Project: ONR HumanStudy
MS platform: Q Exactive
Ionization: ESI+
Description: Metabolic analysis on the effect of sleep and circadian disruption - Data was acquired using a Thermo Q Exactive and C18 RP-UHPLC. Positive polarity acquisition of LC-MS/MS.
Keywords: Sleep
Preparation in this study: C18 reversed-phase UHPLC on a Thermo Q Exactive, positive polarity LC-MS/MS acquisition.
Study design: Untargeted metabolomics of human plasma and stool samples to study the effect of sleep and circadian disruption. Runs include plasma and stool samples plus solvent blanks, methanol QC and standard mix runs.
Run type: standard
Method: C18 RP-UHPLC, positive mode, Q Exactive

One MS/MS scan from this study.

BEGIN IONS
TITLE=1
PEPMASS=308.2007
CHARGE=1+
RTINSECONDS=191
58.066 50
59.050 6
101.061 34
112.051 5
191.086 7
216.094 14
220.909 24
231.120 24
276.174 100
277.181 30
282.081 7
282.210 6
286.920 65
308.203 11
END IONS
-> Ion formula probably C21H26NO+. Another ion of the same compound would help confirm this.
Annotated peaks: m/z 58.066 C3H8N+ | m/z 59.050 C3H7O+ | m/z 191.086 C15H11+ | m/z 276.174 C20H22N+ (CH4O lost) | m/z 277.181 C20H23N+• | m/z 308.203 C21H26NO+ precursor
